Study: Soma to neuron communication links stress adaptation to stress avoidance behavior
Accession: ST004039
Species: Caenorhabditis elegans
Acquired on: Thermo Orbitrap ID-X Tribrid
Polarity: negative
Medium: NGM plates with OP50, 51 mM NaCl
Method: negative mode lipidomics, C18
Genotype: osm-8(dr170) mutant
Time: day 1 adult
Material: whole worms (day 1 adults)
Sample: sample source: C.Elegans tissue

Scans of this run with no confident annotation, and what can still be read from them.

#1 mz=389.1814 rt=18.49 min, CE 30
59.014 (100) (C2H3O2-)
369.282 (3)
87.009 (2)
278.033 (2)
316.323 (2)
Annotation: Ion formula probably C18H29O9-. The spectrum may be mixed.

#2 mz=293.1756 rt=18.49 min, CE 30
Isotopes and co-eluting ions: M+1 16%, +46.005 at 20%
193.159 (100) (C13H21O-)
249.187 (53) (C16H25O2-)
293.178 (45) (precursor)
194.166 (18)
216.862 (16)
91.051 (16)
Annotation: Likely formula C17H26O4 ([M-H]-, ion C17H25O4-).

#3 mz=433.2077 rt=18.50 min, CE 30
59.014 (100) (C2H3O2-)
244.975 (65)
113.061 (37) (C6H9O2-)
85.958 (30)
87.009 (29) (C3H3O3-)
Annotation: Ion formula probably C20H33O10-. This scan alone may not settle the call. The spectrum may be mixed.

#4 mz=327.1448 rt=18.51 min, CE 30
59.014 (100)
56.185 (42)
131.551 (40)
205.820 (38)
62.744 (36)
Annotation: Composition C16H23O7-; not identified further. This scan alone may not settle the call. The spectrum may be mixed.

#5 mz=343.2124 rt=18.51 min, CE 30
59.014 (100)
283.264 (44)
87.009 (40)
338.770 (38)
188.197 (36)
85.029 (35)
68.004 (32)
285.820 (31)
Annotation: Ion formula probably C18H31O6-. Much of the strong signal is not assigned to this ion. The spectrum may be mixed.

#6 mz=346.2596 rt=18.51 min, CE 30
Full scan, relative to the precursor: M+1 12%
59.014 (100) (C2H3O2-)
72.710 (13)
110.157 (12)
Annotation: Composition C18H36NO5-; not identified further. This scan alone may not settle the call.

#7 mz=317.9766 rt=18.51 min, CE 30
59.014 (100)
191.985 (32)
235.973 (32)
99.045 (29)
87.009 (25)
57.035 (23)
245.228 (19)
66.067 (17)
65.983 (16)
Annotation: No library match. No confident formula. The spectrum may be mixed.

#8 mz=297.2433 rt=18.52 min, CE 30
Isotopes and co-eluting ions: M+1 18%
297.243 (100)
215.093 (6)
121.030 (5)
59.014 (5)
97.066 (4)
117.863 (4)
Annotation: Composition C18H33O3-; not identified further.

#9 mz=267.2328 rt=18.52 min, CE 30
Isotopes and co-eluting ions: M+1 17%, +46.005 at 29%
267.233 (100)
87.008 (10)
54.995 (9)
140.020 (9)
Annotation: Ion formula probably C17H31O2-. This ion alone may not settle the call.

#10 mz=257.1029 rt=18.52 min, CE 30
257.104 (100) (precursor)
153.092 (70) (C9H13O2-)
59.014 (69) (C2H3O2-)
97.066 (46) (C6H9O-)
137.061 (45) (C8H9O2-)
247.118 (40)
131.152 (37)
Annotation: Ion formula probably C12H17O6-. The spectrum may be mixed.

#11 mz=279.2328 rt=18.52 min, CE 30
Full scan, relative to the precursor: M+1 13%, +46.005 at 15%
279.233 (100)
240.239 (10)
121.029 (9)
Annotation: Composition C18H31O2-; not identified further. This ion alone may not settle the call.

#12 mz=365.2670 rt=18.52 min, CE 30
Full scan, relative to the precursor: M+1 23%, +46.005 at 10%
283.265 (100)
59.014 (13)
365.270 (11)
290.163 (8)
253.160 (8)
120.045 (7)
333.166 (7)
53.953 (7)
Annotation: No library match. Ranked ion formulas (unconfirmed): C20H36F3O2- (50% of fragment height).

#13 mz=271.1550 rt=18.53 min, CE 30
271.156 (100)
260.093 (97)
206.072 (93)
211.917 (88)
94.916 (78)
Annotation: Ion formula probably C14H23O5-. This scan alone may not settle the call. The spectrum may be mixed.

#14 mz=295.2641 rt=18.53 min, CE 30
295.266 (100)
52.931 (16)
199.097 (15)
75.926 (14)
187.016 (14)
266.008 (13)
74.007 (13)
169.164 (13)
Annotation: Ion formula probably C19H35O2-. Possibly formed in the source. The spectrum may be mixed.

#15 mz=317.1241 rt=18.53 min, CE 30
59.014 (100) (C2H3O2-)
99.045 (53) (C5H7O2-)
235.973 (23)
87.009 (20) (C3H3O3-)
57.034 (14) (C3H5O-)
87.045 (13) (C4H7O2-)
279.900 (11)
Annotation: Composition C14H21O8-; not identified further. This scan alone may not settle the call. The spectrum may be mixed.

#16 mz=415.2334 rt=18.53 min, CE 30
59.014 (100) (C2H3O2-)
143.072 (33) (C7H11O3-)
164.498 (21)
137.786 (21)
195.998 (19)
71.718 (18)
Annotation: Composition C21H35O8-; not identified further. This scan alone may not settle the call. The spectrum may be mixed.

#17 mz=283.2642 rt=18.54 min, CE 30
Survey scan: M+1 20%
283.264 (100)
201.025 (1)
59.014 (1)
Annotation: Composition C18H35O2-; not identified further.

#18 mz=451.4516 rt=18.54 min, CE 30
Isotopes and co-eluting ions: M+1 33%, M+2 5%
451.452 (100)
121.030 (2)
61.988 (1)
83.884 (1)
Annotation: Ion formula probably C30H59O2-.

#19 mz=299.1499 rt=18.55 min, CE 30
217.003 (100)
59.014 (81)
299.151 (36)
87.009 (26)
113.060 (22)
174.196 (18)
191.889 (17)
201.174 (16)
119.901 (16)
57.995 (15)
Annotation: Composition C15H23O6-; not identified further. This ion alone may not settle the call. The spectrum may be mixed.

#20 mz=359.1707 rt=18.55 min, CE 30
59.014 (100) (C2H3O2-)
87.045 (17) (C4H7O2-)
86.500 (12)
70.849 (11)
84.888 (11)
77.718 (10)
240.672 (10)
Annotation: Composition C17H27O8-; not identified further. The spectrum may be mixed.

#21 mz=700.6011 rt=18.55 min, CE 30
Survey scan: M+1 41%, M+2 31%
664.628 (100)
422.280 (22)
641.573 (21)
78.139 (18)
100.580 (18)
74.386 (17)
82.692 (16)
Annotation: Composition C42H83ClNO4-; not identified further. This ion alone may not settle the call. Much of the strong signal is not assigned to this ion.

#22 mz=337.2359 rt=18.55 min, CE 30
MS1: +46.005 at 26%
255.234 (100) (C16H31O2-)
255.201 (24)
59.014 (23) (C2H3O2-)
80.917 (15)
321.162 (14)
Annotation: Ion formula probably C18H34NaO4-. This ion alone may not settle the call.
